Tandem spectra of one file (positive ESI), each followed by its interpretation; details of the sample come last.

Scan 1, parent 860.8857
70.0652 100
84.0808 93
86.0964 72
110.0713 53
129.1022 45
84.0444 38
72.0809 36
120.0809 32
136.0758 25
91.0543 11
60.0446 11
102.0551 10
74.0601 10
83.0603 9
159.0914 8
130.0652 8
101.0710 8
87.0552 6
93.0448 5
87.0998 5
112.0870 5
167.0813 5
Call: Fragments with one fitting formula: 167.0813 C8H11N2O2+, 159.0914 C10H11N2+, 136.0758 C8H10NO+, 130.0652 C9H8N+, 129.1022 C6H13N2O+, 120.0809 C8H10N+, 112.0870 C5H10N3+, 110.0713 C5H8N3+, 102.0551 C4H8NO2+, 101.0710 C4H9N2O+, 93.0448 C5H5N2+, 91.0543 C7H7+, 87.0552 C3H7N2O+, 86.0964 C5H12N+, 84.0808 C5H10N+, 84.0444 C4H6NO+, 83.0603 C4H7N2+, 74.0601 C3H8NO+, 72.0809 C4H10N+, 70.0652 C4H8N+, 60.0446 C2H6NO+. Commonly read as 136.0758 (tyrosine immonium), 120.0809 (phenylalanine immonium), 110.0713 (histidine immonium), though other structures fit. Elutes at 366 s.

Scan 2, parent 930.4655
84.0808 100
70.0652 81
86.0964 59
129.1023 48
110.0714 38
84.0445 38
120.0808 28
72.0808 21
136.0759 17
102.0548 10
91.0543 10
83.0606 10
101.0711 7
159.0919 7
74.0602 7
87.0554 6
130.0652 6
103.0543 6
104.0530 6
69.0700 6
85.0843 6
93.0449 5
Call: Fragments with one fitting formula: 159.0919 C10H11N2+, 136.0759 C8H10NO+, 130.0652 C9H8N+, 129.1023 C6H13N2O+, 120.0808 C8H10N+, 110.0714 C5H8N3+, 103.0543 C8H7+, 102.0548 C4H8NO2+, 101.0711 C4H9N2O+, 91.0543 C7H7+, 87.0554 C3H7N2O+, 86.0964 C5H12N+, 84.0808 C5H10N+, 84.0445 C4H6NO+, 83.0606 C4H7N2+, 74.0602 C3H8NO+, 72.0808 C4H10N+, 70.0652 C4H8N+, 69.0700 C5H9+. Commonly read as 136.0759 (tyrosine immonium), 120.0808 (phenylalanine immonium), 110.0714 (histidine immonium), though other structures fit. Elutes at 371 s.

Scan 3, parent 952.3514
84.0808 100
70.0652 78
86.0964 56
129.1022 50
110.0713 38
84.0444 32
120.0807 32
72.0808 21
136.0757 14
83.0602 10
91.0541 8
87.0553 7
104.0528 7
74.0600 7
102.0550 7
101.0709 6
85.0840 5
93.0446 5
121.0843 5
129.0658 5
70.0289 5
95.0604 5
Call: Fragments with one fitting formula: 136.0757 C8H10NO+, 129.1022 C6H13N2O+, 120.0807 C8H10N+, 110.0713 C5H8N3+, 102.0550 C4H8NO2+, 101.0709 C4H9N2O+, 91.0541 C7H7+, 87.0553 C3H7N2O+, 86.0964 C5H12N+, 84.0808 C5H10N+, 84.0444 C4H6NO+, 83.0602 C4H7N2+, 74.0600 C3H8NO+, 72.0808 C4H10N+, 70.0652 C4H8N+. Commonly read as 120.0807 (phenylalanine immonium), 110.0713 (histidine immonium), 86.0964 (leucine or isoleucine immonium), though other structures fit. Elutes at 373 s.

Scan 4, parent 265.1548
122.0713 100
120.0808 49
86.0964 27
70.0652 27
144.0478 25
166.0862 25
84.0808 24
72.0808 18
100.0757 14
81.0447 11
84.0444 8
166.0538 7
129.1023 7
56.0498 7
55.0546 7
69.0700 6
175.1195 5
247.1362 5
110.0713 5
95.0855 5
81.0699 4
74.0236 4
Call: Ion C14H21N2O3+, likely [M+H]+ of C14H20N2O3; structure open. Likely class: Carboxylic acids and derivatives. Elutes at 41 s.
Peak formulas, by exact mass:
- 166.0862 = C9H12NO2+ loss of C5H9NO
- 129.1023 = C6H13N2O+
- 120.0808 = C8H10N+
- 100.0757 = C5H10NO+
- 95.0855 = C7H11+
- 86.0964 = C5H12N+
- 84.0808 = C5H10N+
- 84.0444 = C4H6NO+
- 81.0699 = C6H9+
- 81.0447 = C4H5N2+
- 74.0236 = C2H4NO2+
- 72.0808 = C4H10N+
- 70.0652 = C4H8N+
- 69.0700 = C5H9+
- 56.0498 = C3H6N+
- 55.0546 = C4H7+

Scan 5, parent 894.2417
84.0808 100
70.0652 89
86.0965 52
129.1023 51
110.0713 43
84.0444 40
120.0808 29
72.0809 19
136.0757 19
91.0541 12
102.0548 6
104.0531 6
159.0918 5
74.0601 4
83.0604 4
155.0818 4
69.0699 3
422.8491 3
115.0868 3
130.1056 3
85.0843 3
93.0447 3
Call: Fragments with one fitting formula: 159.0918 C10H11N2+, 136.0757 C8H10NO+, 129.1023 C6H13N2O+, 120.0808 C8H10N+, 110.0713 C5H8N3+, 102.0548 C4H8NO2+, 91.0541 C7H7+, 86.0965 C5H12N+, 84.0808 C5H10N+, 84.0444 C4H6NO+, 72.0809 C4H10N+, 70.0652 C4H8N+. Commonly read as 136.0757 (tyrosine immonium), 120.0808 (phenylalanine immonium), 110.0713 (histidine immonium), though other structures fit. Elutes at 375 s.

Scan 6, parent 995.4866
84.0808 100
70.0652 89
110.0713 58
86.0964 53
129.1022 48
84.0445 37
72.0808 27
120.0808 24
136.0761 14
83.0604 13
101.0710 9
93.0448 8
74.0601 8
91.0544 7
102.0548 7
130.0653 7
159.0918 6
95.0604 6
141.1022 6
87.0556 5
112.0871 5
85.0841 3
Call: Fragments with one fitting formula: 159.0918 C10H11N2+, 141.1022 C7H13N2O+, 136.0761 C8H10NO+, 130.0653 C9H8N+, 129.1022 C6H13N2O+, 120.0808 C8H10N+, 110.0713 C5H8N3+, 102.0548 C4H8NO2+, 101.0710 C4H9N2O+, 95.0604 C5H7N2+, 93.0448 C5H5N2+, 91.0544 C7H7+, 87.0556 C3H7N2O+, 86.0964 C5H12N+, 84.0808 C5H10N+, 84.0445 C4H6NO+, 83.0604 C4H7N2+, 74.0601 C3H8NO+, 72.0808 C4H10N+, 70.0652 C4H8N+. Commonly read as 120.0808 (phenylalanine immonium), 110.0713 (histidine immonium), 86.0964 (leucine or isoleucine immonium), though other structures fit. Elutes at 371 s.

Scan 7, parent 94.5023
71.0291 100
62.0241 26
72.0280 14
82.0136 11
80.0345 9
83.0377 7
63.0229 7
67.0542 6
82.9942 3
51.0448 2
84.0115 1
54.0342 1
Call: Not annotated. Elutes at 350 s.

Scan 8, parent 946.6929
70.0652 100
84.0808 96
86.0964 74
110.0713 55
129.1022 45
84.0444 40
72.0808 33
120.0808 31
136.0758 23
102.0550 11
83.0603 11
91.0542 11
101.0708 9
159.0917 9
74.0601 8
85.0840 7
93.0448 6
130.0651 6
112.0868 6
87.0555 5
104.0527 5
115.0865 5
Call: Fragments with one fitting formula: 159.0917 C10H11N2+, 136.0758 C8H10NO+, 130.0651 C9H8N+, 129.1022 C6H13N2O+, 120.0808 C8H10N+, 112.0868 C5H10N3+, 110.0713 C5H8N3+, 102.0550 C4H8NO2+, 101.0708 C4H9N2O+, 93.0448 C5H5N2+, 91.0542 C7H7+, 87.0555 C3H7N2O+, 86.0964 C5H12N+, 84.0808 C5H10N+, 84.0444 C4H6NO+, 83.0603 C4H7N2+, 74.0601 C3H8NO+, 72.0808 C4H10N+, 70.0652 C4H8N+. Commonly read as 136.0758 (tyrosine immonium), 120.0808 (phenylalanine immonium), 110.0713 (histidine immonium), though other structures fit. Elutes at 362 s.

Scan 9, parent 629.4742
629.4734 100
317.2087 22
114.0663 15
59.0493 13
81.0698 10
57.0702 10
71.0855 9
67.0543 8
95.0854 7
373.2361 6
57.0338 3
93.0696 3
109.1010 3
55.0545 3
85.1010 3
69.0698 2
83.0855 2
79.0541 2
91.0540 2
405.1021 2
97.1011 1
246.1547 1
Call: Best ion formula, uncertain: C37H66NaO6+. Elutes at 242 s.
Peak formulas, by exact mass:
- 629.4734 = precursor
- 373.2361 = C21H34NaO4+
- 317.2087 = C18H30NaO3+
- 109.1010 = C8H13+
- 97.1011 = C7H13+
- 95.0854 = C7H11+
- 93.0696 = C7H9+
- 91.0540 = C7H7+
- 85.1010 = C6H13+
- 83.0855 = C6H11+
- 81.0698 = C6H9+
- 79.0541 = C6H7+
- 71.0855 = C5H11+
- 69.0698 = C5H9+
- 67.0543 = C5H7+
- 59.0493 = C3H7O+
- 57.0702 = C4H9+
- 57.0338 = C3H5O+
- 55.0545 = C4H7+

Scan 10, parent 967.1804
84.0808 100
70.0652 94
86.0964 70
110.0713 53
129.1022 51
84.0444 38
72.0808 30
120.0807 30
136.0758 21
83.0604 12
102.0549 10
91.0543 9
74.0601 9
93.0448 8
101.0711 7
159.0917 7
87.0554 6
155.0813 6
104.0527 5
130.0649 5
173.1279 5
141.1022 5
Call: Fragments with one fitting formula: 159.0917 C10H11N2+, 155.0813 C7H11N2O2+, 141.1022 C7H13N2O+, 136.0758 C8H10NO+, 130.0649 C9H8N+, 129.1022 C6H13N2O+, 120.0807 C8H10N+, 110.0713 C5H8N3+, 102.0549 C4H8NO2+, 101.0711 C4H9N2O+, 93.0448 C5H5N2+, 91.0543 C7H7+, 87.0554 C3H7N2O+, 86.0964 C5H12N+, 84.0808 C5H10N+, 84.0444 C4H6NO+, 83.0604 C4H7N2+, 74.0601 C3H8NO+, 72.0808 C4H10N+, 70.0652 C4H8N+. Commonly read as 136.0758 (tyrosine immonium), 120.0807 (phenylalanine immonium), 110.0713 (histidine immonium), though other structures fit. Elutes at 365 s.

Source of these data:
Species: Mus musculus
Instrument: Q Exactive
Method: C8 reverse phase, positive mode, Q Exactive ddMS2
Setting: ileum
Health: healthy
Distance from anus: 10 cm
Time: 12 days post infection
Treatment: uninfected control
Material: small intestine tissue
Title: Mice GIMap Small-Intestine Positive
Repository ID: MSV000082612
